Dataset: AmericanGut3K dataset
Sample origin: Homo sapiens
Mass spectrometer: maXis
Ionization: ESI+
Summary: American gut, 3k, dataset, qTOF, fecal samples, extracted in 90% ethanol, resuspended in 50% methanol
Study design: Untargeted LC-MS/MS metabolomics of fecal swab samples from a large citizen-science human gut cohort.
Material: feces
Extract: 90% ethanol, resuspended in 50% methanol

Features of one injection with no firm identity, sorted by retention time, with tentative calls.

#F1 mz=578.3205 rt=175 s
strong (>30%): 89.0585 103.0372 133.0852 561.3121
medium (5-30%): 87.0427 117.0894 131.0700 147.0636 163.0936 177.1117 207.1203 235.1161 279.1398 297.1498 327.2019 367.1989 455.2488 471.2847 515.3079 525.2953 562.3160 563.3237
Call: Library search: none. Formula: undetermined. Small ions: 133.0852 C6H13O3+, 131.0700 C6H11O3+, 103.0372 C4H7O3+, 89.0585 C4H9O2+, 87.0427 C4H7O2+. Often a marker: 133.0852 (polyethylene glycol unit), 89.0585 (polyethylene glycol unit); isomers are possible.

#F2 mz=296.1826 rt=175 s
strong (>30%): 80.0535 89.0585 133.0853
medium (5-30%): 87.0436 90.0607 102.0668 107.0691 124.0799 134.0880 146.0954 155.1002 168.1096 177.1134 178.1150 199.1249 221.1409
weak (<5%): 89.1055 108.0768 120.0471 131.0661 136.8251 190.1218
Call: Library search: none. Formula: undetermined. Small ions: 133.0853 C6H13O3+, 107.0691 C4H11O3+, 89.0585 C4H9O2+, 87.0436 C4H7O2+. Often a marker: 133.0853 (polyethylene glycol unit), 89.0585 (polyethylene glycol unit); isomers are possible.

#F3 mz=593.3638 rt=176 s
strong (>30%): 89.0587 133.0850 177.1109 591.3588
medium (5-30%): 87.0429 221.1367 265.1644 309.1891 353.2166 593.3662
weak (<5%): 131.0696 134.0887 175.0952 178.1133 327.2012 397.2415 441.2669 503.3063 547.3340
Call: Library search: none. Formula: undetermined. Small ions: 89.0587 C4H9O2+, 87.0429 C4H7O2+. Often a marker: 89.0587 (polyethylene glycol unit); isomers are possible.

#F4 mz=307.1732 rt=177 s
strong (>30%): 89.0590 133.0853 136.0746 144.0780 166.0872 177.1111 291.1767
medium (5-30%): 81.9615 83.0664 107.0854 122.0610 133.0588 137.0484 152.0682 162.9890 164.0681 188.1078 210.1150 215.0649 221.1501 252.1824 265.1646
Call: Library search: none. Formula: undetermined. Small ions: 133.0853 C6H13O3+, 107.0854 C8H11+, 89.0590 C4H9O2+. Often a marker: 133.0853 (polyethylene glycol unit), 89.0590 (polyethylene glycol unit); isomers are possible.

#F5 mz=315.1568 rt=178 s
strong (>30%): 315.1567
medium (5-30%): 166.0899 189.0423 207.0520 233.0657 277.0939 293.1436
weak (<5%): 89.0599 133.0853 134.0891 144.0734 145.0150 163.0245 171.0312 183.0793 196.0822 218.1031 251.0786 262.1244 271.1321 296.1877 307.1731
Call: Tentative composition C19H23O4+. A better scan would help confirm this.

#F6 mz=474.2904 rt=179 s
strong (>30%): 87.0431 [C4H7O2+] 457.2673 474.2885 [precursor]
medium (5-30%): 88.0467 89.0593 [C4H9O2+] 133.0859 175.0715 177.1087 219.1229 424.0056 458.2685 459.2726
weak (<5%): 103.0760 112.0376 194.8961 200.0890 219.0983 [C13H15O3+] 233.0709 263.1489 303.1076 413.2365 427.7326
Call: Tentative composition C20H44NO11+. Another ion of the same compound would help confirm this. Estimated probability 0.71.

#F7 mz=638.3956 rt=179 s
strong (>30%): 89.0589 [C4H9O2+] 133.0850 [C6H13O3+] 177.1110 635.3845 636.3879
medium (5-30%): 87.0433 [C4H7O2+] 134.0870 175.0967 221.1401 [C13H19NO2+•] 265.1624 [C12H25O6+] 309.1896 [C14H29O7+] 327.2072 [C25H27+] 353.2161 371.2226 [C16H35O9+] 638.3943
weak (<5%): 90.0637 131.0701 310.1919 397.2422 415.2567 547.3346 591.3523 [C26H55O14+ loss of CH5NO]
Call: Likely formula C27H56O15 ([M+NH4]+, ion C27H60NO15+). Likely class: Organooxygen compounds. Estimated probability 0.89.
Ranked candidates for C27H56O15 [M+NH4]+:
  OCCOCCOCCOCCOCCOCCOCCOCCOCCOCCOCCOCCOCCOCO (in silico) 0.06
  OCCOCCOCCOCCOCCOCCOCCOCCOCCOCCOCCOCCOCC(O)CO (in silico) 0.05
  something else 0.89

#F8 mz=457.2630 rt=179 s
strong (>30%): 87.0429 [C4H7O2+] 133.0846 [C6H13O3+]
medium (5-30%): 88.0474 89.0585 [C4H9O2+] 115.0778 131.0671 177.1060 212.1245 215.0741 [C6H15O8+] 265.1633 [C12H25O6+ loss of C8H16O5] 316.9970 339.2066 383.2267 [C17H35O9+ loss of C3H6O2] 395.2332 443.2782 457.2619 [precursor]
weak (<5%): 175.1137 203.0189 229.7409 309.1948 347.0221 449.2251
Call: The ion is C20H41O11+. A better scan would help confirm this. Estimated probability 0.94.

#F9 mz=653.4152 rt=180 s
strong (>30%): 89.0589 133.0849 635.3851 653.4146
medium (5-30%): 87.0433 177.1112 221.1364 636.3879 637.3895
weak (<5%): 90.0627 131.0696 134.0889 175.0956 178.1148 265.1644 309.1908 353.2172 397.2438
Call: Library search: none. Formula: undetermined. Small ions: 89.0589 C4H9O2+, 87.0433 C4H7O2+. Often a marker: 89.0589 (polyethylene glycol unit); isomers are possible.

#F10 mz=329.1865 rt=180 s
strong (>30%): 89.0590 133.0852 144.0768 166.0887
medium (5-30%): 87.0431 [C4H7O2+] 90.0607 102.0645 134.0903 177.1125 188.1023 210.1168 221.1373 287.1484
weak (<5%): 107.0673 155.0980 167.0860 217.1054 222.1375 265.1644 266.1698 277.1029 329.1869 [precursor]
Call: Tentative composition C19H25N2O3+. A better scan would help confirm this. Estimated probability 0.81.

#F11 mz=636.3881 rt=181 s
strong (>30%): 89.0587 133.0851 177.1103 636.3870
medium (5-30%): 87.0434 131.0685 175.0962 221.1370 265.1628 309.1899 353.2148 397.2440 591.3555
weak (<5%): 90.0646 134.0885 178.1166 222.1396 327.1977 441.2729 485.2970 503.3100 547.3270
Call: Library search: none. Formula: undetermined. Small ions: 133.0851 C6H13O3+, 89.0587 C4H9O2+, 87.0434 C4H7O2+. Often a marker: 133.0851 (polyethylene glycol unit), 89.0587 (polyethylene glycol unit); isomers are possible.

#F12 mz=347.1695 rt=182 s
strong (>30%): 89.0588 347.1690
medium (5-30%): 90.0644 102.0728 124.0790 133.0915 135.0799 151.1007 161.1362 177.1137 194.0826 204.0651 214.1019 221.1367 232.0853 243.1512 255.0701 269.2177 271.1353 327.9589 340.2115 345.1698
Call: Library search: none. Formula: undetermined. Small ions: 135.0799 C9H11O+, 89.0588 C4H9O2+. Often a marker: 89.0588 (polyethylene glycol unit); isomers are possible.

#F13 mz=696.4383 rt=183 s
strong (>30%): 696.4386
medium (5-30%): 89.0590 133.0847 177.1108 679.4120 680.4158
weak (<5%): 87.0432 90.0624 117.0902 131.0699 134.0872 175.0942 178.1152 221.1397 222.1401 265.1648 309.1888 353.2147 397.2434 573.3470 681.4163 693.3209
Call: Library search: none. Ranked ion formulas (unconfirmed): C36H62N3O10+ (score 0.17, explains 89%). Small ions: 131.0699 C6H11O3+, 89.0590 C4H9O2+, 87.0432 C4H7O2+. Often a marker: 89.0590 (polyethylene glycol unit); isomers are possible.

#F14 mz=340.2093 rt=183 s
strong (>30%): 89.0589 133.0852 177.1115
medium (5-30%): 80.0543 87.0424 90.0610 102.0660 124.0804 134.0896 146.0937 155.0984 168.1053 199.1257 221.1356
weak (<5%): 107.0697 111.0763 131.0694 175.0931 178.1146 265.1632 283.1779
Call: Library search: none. Formula: undetermined. Small ions: 133.0852 C6H13O3+, 89.0589 C4H9O2+, 87.0424 C4H7O2+. Often a marker: 133.0852 (polyethylene glycol unit), 89.0589 (polyethylene glycol unit); isomers are possible.

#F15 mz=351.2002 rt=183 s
strong (>30%): 89.0589 [C4H9O2+] 133.0849 [C6H13O3+] 144.0760 166.0887
medium (5-30%): 87.0424 [C4H7O2+] 102.0670 122.0639 134.0877 155.1007 177.1117 188.1030 210.1152 221.1366 [C10H21O5+ loss of C6H10O3] 232.1288 340.7164 351.1978 [precursor]
weak (<5%): 80.0537 90.0607 107.0672 124.0783 178.1104 243.1490
Call: Tentative composition C16H31O8+. A better scan would help confirm this. Estimated probability 0.78.

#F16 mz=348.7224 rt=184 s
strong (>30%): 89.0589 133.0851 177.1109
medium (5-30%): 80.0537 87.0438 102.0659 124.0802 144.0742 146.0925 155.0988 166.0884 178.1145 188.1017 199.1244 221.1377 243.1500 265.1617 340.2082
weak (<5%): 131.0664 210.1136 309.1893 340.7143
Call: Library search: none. Formula: undetermined. Small ions: 133.0851 C6H13O3+, 89.0589 C4H9O2+, 87.0438 C4H7O2+. Often a marker: 133.0851 (polyethylene glycol unit), 89.0589 (polyethylene glycol unit); isomers are possible.

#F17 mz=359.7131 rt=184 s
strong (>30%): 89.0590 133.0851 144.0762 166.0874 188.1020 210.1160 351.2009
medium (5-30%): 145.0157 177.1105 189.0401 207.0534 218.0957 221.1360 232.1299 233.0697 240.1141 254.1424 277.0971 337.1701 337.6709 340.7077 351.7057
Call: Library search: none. Formula: undetermined. Small ions: 133.0851 C6H13O3+, 89.0590 C4H9O2+. Often a marker: 133.0851 (polyethylene glycol unit), 89.0590 (polyethylene glycol unit); isomers are possible.

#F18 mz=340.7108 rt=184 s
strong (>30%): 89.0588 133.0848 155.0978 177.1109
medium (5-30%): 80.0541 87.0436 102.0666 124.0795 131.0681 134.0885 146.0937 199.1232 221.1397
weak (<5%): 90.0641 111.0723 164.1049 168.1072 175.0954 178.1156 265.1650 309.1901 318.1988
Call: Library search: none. Formula: undetermined. Small ions: 89.0588 C4H9O2+, 87.0436 C4H7O2+. Often a marker: 89.0588 (polyethylene glycol unit); isomers are possible.

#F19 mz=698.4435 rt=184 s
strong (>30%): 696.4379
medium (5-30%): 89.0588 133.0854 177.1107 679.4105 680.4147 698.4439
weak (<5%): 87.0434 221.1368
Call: [M+NH4]+ of C30H62O16; best candidate, uncertain: HO-PEG15-OH, OCCOCCOCCOCCOCCOCCOCCOCCOCCOCCOCCOCCOCCOCCOCCO. What was isolated is the M+2 isotope of that ion. Estimated probability 0.53.

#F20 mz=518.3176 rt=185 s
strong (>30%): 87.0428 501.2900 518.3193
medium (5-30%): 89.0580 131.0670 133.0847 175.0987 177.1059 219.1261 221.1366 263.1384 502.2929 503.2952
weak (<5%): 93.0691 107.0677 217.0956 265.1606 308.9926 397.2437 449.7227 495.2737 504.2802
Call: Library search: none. Formula: undetermined. Small ions: 89.0580 C4H9O2+, 87.0428 C4H7O2+. Often a marker: 89.0580 (polyethylene glycol unit); isomers are possible.

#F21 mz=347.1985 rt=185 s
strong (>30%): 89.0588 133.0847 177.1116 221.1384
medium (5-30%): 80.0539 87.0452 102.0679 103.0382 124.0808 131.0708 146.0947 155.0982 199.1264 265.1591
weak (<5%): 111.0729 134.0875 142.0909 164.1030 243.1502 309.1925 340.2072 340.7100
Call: Likely magnesium adduct ion: MgC18H31N2OS+. Estimated probability 0.64.

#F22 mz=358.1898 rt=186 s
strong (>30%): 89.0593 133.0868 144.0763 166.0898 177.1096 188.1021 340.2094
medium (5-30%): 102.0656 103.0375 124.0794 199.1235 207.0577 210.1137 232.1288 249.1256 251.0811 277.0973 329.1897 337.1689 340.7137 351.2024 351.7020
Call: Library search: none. Formula: undetermined. Small ions: 103.0375 C4H7O3+, 89.0593 C4H9O2+. Often a marker: 89.0593 (polyethylene glycol unit); isomers are possible.
